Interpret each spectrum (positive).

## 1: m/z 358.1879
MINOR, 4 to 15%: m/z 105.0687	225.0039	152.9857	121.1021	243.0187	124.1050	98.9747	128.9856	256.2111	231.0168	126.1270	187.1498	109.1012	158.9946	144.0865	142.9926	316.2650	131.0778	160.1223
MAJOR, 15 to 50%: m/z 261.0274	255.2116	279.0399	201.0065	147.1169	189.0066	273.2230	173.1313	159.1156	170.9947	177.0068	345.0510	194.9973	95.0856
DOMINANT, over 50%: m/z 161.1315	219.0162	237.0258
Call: Fragments with one fitting formula: 173.1313 C13H17+, 161.1315 C12H17+, 147.1169 C11H15+, 126.1270 C8H16N+, 109.1012 C8H13+, 95.0856 C7H11+. Observed at 3.2 min.

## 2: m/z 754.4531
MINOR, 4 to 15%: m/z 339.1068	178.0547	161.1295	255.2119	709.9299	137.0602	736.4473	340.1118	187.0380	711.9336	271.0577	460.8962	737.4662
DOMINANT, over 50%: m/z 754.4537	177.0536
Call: Losses from the precursor: H2O to 736.4473. Fragments with one fitting formula: 137.0602 C8H9O2+. Observed at 3.7 min.

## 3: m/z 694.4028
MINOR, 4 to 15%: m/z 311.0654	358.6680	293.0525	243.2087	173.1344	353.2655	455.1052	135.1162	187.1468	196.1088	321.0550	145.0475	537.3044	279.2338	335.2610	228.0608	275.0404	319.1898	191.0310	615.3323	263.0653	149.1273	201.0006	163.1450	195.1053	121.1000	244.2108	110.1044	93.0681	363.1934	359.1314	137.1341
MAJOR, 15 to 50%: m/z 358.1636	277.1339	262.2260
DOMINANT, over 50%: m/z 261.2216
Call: Fragments with one fitting formula: 149.1273 C6H17N2O2+, 135.1162 C10H15+. Observed at 6.1 min.

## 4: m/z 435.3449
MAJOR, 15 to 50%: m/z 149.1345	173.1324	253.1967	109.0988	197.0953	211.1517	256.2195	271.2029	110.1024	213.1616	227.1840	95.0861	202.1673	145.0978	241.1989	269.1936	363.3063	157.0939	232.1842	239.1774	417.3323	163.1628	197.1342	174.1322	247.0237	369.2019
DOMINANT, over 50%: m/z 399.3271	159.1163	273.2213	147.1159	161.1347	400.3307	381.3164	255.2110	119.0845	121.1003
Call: Ion formula C27H47O4+; adduct and structure open. Observed at 6.2 min.

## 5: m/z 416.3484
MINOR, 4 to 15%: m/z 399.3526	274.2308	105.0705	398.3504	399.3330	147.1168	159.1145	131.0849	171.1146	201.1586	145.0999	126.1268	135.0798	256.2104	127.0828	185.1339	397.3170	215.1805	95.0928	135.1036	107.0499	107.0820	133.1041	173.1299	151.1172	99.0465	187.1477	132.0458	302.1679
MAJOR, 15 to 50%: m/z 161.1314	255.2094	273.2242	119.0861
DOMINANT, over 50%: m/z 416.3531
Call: [M+H]+ of C27H45NO2; best candidate, uncertain: Tomatidine, CC1CCC2(NC1)OC1CC3C4CCC5CC(O)CCC5(C)C4CCC3(C)C1C2C. Observed at 6.6 min.

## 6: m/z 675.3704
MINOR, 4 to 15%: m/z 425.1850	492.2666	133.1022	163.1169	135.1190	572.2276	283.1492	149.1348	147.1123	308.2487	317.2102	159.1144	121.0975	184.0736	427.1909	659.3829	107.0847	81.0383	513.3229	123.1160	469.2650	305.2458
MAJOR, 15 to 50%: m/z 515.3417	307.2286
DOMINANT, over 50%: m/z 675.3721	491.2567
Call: Losses from the precursor: C6H10O5 to 513.3229. Fragments with one fitting formula: 147.1123 C6H15N2O2+, 123.1160 C9H15+, 107.0847 C8H11+. Observed at 8.4 min.

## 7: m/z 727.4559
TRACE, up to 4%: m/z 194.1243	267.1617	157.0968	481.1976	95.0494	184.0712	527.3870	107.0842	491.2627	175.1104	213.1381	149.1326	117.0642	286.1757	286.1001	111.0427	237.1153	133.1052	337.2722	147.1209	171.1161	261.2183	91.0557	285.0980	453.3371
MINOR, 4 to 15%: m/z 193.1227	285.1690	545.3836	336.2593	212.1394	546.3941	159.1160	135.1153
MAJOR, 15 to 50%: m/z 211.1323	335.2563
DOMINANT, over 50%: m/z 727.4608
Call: Fragments with one fitting formula: 171.1161 C13H15+, 159.1160 C12H15+, 149.1326 C11H17+, 95.0494 C6H7O+. Observed at 8.8 min.

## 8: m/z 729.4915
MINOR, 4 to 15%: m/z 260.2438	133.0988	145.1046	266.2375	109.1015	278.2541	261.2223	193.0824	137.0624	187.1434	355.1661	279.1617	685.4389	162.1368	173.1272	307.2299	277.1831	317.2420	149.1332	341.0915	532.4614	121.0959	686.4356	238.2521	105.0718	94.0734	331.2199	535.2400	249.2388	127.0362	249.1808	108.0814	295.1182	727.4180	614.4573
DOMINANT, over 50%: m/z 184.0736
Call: Fragments with one fitting formula: 109.1015 C8H13+, 108.0814 C7H10N+. Observed at 12.0 min.

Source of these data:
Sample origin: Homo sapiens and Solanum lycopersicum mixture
Mass spectrometer: maXis
Serum percent: 0
Extract: 70/30 methanol/water, SPE Oasis HLB
Material: mixture of human serum (NIST SRM 1950), human fecal extracts and tomato seedling extract
Dataset: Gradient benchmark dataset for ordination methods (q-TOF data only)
